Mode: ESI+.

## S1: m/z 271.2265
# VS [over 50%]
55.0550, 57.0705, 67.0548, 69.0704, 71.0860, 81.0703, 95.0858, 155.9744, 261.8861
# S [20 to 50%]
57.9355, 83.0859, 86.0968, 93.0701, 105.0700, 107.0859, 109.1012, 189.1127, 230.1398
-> Fragments with one fitting formula: 109.1012 C8H13+, 95.0858 C7H11+, 83.0859 C6H11+, 81.0703 C6H9+, 71.0860 C5H11+, 69.0704 C5H9+, 67.0548 C5H7+, 57.0705 C4H9+, 55.0550 C4H7+. Eluted at 346 s.

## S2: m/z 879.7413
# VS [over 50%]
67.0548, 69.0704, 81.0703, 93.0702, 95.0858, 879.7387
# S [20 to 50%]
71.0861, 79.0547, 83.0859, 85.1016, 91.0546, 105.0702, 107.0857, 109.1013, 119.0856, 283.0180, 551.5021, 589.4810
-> Fragments with one fitting formula: 119.0856 C9H11+, 109.1013 C8H13+, 107.0857 C8H11+, 105.0702 C8H9+, 95.0858 C7H11+, 93.0702 C7H9+, 91.0546 C7H7+, 85.1016 C6H13+, 83.0859 C6H11+, 81.0703 C6H9+, 79.0547 C6H7+, 71.0861 C5H11+, 69.0704 C5H9+, 67.0548 C5H7+. Possible markers: 91.0546 (benzyl or tropylium). Eluted at 320 s.

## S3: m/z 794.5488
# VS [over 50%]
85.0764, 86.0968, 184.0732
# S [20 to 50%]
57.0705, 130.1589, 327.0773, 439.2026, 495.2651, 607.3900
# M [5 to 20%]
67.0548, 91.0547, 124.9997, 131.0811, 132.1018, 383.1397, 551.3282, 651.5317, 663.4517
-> Fragments with one fitting formula: 131.0811 C5H11N2O2+, 130.1589 C8H20N+, 91.0547 C7H7+, 86.0968 C5H12N+, 85.0764 C4H9N2+, 67.0548 C5H7+, 57.0705 C4H9+. Eluted at 304 s.

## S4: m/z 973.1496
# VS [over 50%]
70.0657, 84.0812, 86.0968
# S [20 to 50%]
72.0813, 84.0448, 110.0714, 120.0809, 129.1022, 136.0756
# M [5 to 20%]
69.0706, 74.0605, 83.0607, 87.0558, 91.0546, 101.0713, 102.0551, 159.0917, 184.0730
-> Fragments with one fitting formula: 159.0917 C10H11N2+, 120.0809 C8H10N+, 110.0714 C5H8N3+, 102.0551 C4H8NO2+, 101.0713 C4H9N2O+, 91.0546 C7H7+, 87.0558 C3H7N2O+, 86.0968 C5H12N+, 84.0812 C5H10N+, 84.0448 C4H6NO+, 83.0607 C4H7N2+, 74.0605 C3H8NO+, 72.0813 C4H10N+, 70.0657 C4H8N+, 69.0706 C5H9+. Possible markers: 120.0809 (phenylalanine immonium), 110.0714 (histidine immonium), 84.0812 (lysine or pipecolate immonium). Eluted at 348 s.

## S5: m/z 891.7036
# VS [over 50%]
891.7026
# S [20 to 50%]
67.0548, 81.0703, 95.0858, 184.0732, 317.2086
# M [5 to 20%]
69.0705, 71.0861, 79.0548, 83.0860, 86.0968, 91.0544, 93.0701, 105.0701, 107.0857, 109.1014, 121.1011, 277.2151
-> Fragments with one fitting formula: 121.1011 C9H13+, 109.1014 C8H13+, 107.0857 C8H11+, 105.0701 C8H9+, 95.0858 C7H11+, 93.0701 C7H9+, 91.0544 C7H7+, 86.0968 C5H12N+, 83.0860 C6H11+, 81.0703 C6H9+, 79.0548 C6H7+, 71.0861 C5H11+, 69.0705 C5H9+, 67.0548 C5H7+. Possible markers: 91.0544 (benzyl or tropylium). Eluted at 326 s.

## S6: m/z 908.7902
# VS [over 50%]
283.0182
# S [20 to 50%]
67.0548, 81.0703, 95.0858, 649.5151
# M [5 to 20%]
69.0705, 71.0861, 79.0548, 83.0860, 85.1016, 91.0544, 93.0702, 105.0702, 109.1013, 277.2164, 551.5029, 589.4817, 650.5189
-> Fragments with one fitting formula: 109.1013 C8H13+, 105.0702 C8H9+, 95.0858 C7H11+, 93.0702 C7H9+, 91.0544 C7H7+, 85.1016 C6H13+, 83.0860 C6H11+, 81.0703 C6H9+, 79.0548 C6H7+, 71.0861 C5H11+, 69.0705 C5H9+, 67.0548 C5H7+. Possible markers: 91.0544 (benzyl or tropylium). Eluted at 324 s.

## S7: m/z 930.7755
# VS [over 50%]
67.0548 [C5H7+], 69.0705 [C5H9+], 81.0703 [C6H9+], 95.0858 [C7H11+], 286.9897, 293.2104, 603.5334 [C39H71O4+], 631.4886
# S [20 to 50%]
71.0861 [C5H11+], 79.0547 [C6H7+], 83.0859 [C6H11+], 91.0545 [C7H7+], 93.0702 [C7H9+], 97.1014 [C7H13+], 105.0701 [C8H9+], 107.0857 [C8H11+], 109.1013 [C8H13+], 121.1013 [C9H13+]
-> Tentative composition C57H104NO8+. Estimated probability 0.57. Eluted at 326 s.

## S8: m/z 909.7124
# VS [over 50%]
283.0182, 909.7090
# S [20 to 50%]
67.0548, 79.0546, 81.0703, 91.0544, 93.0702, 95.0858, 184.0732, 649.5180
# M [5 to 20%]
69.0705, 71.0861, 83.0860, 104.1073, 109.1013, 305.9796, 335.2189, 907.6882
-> Fragments with one fitting formula: 109.1013 C8H13+, 104.1073 C5H14NO+, 95.0858 C7H11+, 93.0702 C7H9+, 91.0544 C7H7+, 83.0860 C6H11+, 81.0703 C6H9+, 79.0546 C6H7+, 71.0861 C5H11+, 69.0705 C5H9+, 67.0548 C5H7+. Possible markers: 104.1073 (choline), 91.0544 (benzyl or tropylium). Eluted at 265 s.

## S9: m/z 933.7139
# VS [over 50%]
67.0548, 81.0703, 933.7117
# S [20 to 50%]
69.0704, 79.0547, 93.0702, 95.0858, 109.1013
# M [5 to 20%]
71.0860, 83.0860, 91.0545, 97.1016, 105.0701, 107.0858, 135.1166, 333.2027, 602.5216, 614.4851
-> Fragments with one fitting formula: 135.1166 C10H15+, 109.1013 C8H13+, 107.0858 C8H11+, 105.0701 C8H9+, 97.1016 C7H13+, 95.0858 C7H11+, 93.0702 C7H9+, 91.0545 C7H7+, 83.0860 C6H11+, 81.0703 C6H9+, 79.0547 C6H7+, 71.0860 C5H11+, 69.0704 C5H9+, 67.0548 C5H7+. Possible markers: 91.0545 (benzyl or tropylium). Eluted at 276 s.

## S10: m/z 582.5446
# VS [over 50%]
292.2990
# S [20 to 50%]
82.0656 [C5H8N+], 293.3024
# M [5 to 20%]
56.0502 [C3H6N+], 57.0706 [C4H9+], 60.0450 [C2H6NO+], 67.0549 [C5H7+], 69.0704 [C5H9+], 79.0545 [C6H7+], 81.0702 [C6H9+], 83.0859 [C6H11+], 95.0860 [C7H11+], 98.9843, 264.2679 [C18H34N+], 280.2993 [C19H38N+], 310.3102 [C20H40NO+], 546.5243 [C36H68NO2+], 564.5339 [C36H70NO3+]
-> Ion formula C36H72NO4+; adduct and structure open. Estimated probability 1.00. Eluted at 251 s.

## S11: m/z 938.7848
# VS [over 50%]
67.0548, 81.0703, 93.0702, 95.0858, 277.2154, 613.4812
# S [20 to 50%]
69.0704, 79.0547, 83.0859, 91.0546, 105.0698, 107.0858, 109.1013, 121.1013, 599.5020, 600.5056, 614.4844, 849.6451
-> Fragments with one fitting formula: 121.1013 C9H13+, 109.1013 C8H13+, 107.0858 C8H11+, 105.0698 C8H9+, 95.0858 C7H11+, 93.0702 C7H9+, 91.0546 C7H7+, 83.0859 C6H11+, 81.0703 C6H9+, 79.0547 C6H7+, 69.0704 C5H9+, 67.0548 C5H7+. Possible markers: 91.0546 (benzyl or tropylium). Eluted at 300 s.

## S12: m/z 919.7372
# VS [over 50%]
67.0548 [C5H7+], 81.0703 [C6H9+], 919.7328 [precursor]
# S [20 to 50%]
69.0704 [C5H9+], 79.0547 [C6H7+], 93.0702 [C7H9+], 95.0859 [C7H11+]
# M [5 to 20%]
71.0860 [C5H11+], 83.0859 [C6H11+], 91.0545 [C7H7+], 97.1015 [C7H13+], 105.0699 [C8H9+], 107.0857 [C8H11+], 109.1012 [C8H13+], 121.1011 [C9H13+], 184.0732 [C9H12O4+•], 575.5058 [C37H67O4+], 917.7220
-> Tentative composition C57H100NaO7+. Eluted at 324 s.

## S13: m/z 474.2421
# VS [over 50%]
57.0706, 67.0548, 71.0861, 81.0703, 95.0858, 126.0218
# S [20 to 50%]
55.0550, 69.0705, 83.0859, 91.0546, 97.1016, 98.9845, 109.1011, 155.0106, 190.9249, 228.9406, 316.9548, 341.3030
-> Fragments with one fitting formula: 109.1011 C8H13+, 97.1016 C7H13+, 95.0858 C7H11+, 91.0546 C7H7+, 83.0859 C6H11+, 81.0703 C6H9+, 71.0861 C5H11+, 69.0705 C5H9+, 67.0548 C5H7+, 57.0706 C4H9+, 55.0550 C4H7+. Possible markers: 91.0546 (benzyl or tropylium). Eluted at 345 s.

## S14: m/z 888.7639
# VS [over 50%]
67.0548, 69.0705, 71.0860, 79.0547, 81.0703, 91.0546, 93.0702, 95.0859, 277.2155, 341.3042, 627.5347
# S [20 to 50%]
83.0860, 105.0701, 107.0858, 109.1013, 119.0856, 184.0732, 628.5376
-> Fragments with one fitting formula: 119.0856 C9H11+, 109.1013 C8H13+, 107.0858 C8H11+, 105.0701 C8H9+, 95.0859 C7H11+, 93.0702 C7H9+, 91.0546 C7H7+, 83.0860 C6H11+, 81.0703 C6H9+, 79.0547 C6H7+, 71.0860 C5H11+, 69.0705 C5H9+, 67.0548 C5H7+. Possible markers: 91.0546 (benzyl or tropylium). Eluted at 327 s.

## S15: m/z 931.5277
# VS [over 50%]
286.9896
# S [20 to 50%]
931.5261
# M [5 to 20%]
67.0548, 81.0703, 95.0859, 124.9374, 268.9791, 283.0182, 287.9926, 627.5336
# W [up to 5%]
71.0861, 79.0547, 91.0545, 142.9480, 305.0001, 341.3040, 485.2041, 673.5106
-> Fragments with one fitting formula: 95.0859 C7H11+, 81.0703 C6H9+, 67.0548 C5H7+. Eluted at 334 s.

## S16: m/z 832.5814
# VS [over 50%]
184.0731
# S [20 to 50%]
86.0968 [C5H12N+], 124.9998
# M [5 to 20%]
60.0814 [C3H10N+], 71.0735, 146.9816 [C2H5NaO4P+], 649.5142
# W [up to 5%]
67.0547, 81.0703, 91.0546, 95.0857, 98.9844, 104.1072, 185.0768, 650.5162, 773.5054, 774.5116, 832.5814 [precursor]
-> Tentative composition C46H84NNaO8P+. Likely class: Glycerophospholipids. Estimated probability 0.57. Eluted at 256 s.

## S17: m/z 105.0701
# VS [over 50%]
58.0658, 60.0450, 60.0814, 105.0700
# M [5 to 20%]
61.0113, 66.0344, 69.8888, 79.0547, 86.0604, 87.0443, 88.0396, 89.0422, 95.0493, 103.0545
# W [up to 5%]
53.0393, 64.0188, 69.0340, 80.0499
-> Ion formula C8H9+; adduct and structure open. May be an in-source fragment. Eluted at 243 s.

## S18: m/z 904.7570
# VS [over 50%]
67.0548 [C5H7+], 81.0703 [C6H9+], 95.0858 [C7H11+], 575.5021 [C37H67O4+]
# S [20 to 50%]
69.0704 [C5H9+], 71.0860 [C5H11+], 79.0547 [C6H7+], 83.0859 [C6H11+], 91.0545 [C7H7+], 93.0701 [C7H9+], 107.0856 [C8H11+], 109.1013 [C8H13+], 184.0731 [C9H12O4+•], 293.2105 [C18H29O3+], 576.5050, 603.5346 [C39H71O4+], 613.4824, 627.5329
-> Tentative composition C55H102NO8+. Eluted at 270 s.

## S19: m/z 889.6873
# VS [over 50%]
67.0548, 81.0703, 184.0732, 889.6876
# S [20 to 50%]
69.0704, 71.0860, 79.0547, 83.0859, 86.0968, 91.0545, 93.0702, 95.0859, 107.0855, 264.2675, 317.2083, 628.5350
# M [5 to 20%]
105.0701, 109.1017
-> Fragments with one fitting formula: 109.1017 C8H13+, 107.0855 C8H11+, 105.0701 C8H9+, 95.0859 C7H11+, 93.0702 C7H9+, 91.0545 C7H7+, 86.0968 C5H12N+, 83.0859 C6H11+, 81.0703 C6H9+, 79.0547 C6H7+, 71.0860 C5H11+, 69.0704 C5H9+, 67.0548 C5H7+. Possible markers: 91.0545 (benzyl or tropylium). Eluted at 292 s.

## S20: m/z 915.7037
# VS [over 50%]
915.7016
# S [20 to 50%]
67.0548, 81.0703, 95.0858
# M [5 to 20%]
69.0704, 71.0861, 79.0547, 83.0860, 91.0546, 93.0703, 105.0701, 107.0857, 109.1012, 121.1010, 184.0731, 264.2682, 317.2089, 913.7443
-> Fragments with one fitting formula: 121.1010 C9H13+, 109.1012 C8H13+, 107.0857 C8H11+, 105.0701 C8H9+, 95.0858 C7H11+, 93.0703 C7H9+, 91.0546 C7H7+, 83.0860 C6H11+, 81.0703 C6H9+, 79.0547 C6H7+, 71.0861 C5H11+, 69.0704 C5H9+, 67.0548 C5H7+. Possible markers: 91.0546 (benzyl or tropylium). Eluted at 294 s.

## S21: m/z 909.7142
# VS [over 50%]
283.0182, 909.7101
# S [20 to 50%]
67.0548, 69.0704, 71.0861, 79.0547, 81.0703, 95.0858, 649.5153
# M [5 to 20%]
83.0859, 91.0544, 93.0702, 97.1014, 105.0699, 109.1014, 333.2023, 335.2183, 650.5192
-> Fragments with one fitting formula: 109.1014 C8H13+, 105.0699 C8H9+, 97.1014 C7H13+, 95.0858 C7H11+, 93.0702 C7H9+, 91.0544 C7H7+, 83.0859 C6H11+, 81.0703 C6H9+, 79.0547 C6H7+, 71.0861 C5H11+, 69.0704 C5H9+, 67.0548 C5H7+. Possible markers: 91.0544 (benzyl or tropylium). Eluted at 319 s.

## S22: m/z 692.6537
# VS [over 50%]
60.0450 [C2H6NO+]
# M [5 to 20%]
55.0549 [C4H7+], 57.0706 [C4H9+], 67.0548 [C5H7+], 69.0704 [C5H9+], 81.0703 [C6H9+], 95.0858 [C7H11+], 184.0732, 290.2834, 292.2992 [C20H38N+], 308.2938, 326.3044
# W [up to 5%]
79.0547, 82.0656, 83.0860 [C6H11+], 93.0702, 97.1014, 674.6407
-> Tentative composition C44H86NO4+. Estimated probability 0.53. Eluted at 269 s.

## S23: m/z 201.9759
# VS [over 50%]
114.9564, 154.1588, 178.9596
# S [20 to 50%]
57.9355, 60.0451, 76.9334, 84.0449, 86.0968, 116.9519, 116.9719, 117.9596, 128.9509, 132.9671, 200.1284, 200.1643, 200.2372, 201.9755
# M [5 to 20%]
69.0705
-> No annotation. Eluted at 345 s.

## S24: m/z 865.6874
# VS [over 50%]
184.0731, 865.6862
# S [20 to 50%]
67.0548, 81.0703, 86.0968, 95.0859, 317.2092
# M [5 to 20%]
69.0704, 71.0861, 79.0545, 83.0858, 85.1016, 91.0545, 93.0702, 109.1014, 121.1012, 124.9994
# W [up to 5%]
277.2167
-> Fragments with one fitting formula: 121.1012 C9H13+, 109.1014 C8H13+, 95.0859 C7H11+, 93.0702 C7H9+, 91.0545 C7H7+, 86.0968 C5H12N+, 85.1016 C6H13+, 83.0858 C6H11+, 81.0703 C6H9+, 79.0545 C6H7+, 71.0861 C5H11+, 69.0704 C5H9+, 67.0548 C5H7+. Eluted at 321 s.

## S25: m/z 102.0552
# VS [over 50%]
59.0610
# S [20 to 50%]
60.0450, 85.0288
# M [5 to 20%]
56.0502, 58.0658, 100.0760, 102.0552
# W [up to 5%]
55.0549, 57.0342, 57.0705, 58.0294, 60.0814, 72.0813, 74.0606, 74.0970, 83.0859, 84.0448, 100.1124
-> C4H8NO2+; most likely C4H7NO2 as [M+H]+. No structure assigned. Eluted at 243 s.

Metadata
Organism or sample type: Mus musculus
Acquired on: Q Exactive Plus
Preparation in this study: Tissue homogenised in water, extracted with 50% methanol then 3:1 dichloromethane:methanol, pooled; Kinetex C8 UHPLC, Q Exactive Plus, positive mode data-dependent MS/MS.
Run details: material: oesophagus; time: 17 days after infection; health: acute Chagas disease; method: C8 column, positive mode, Q Exactive Plus; treatment: infected, benznidazole; strain: C3H/HeJ
Data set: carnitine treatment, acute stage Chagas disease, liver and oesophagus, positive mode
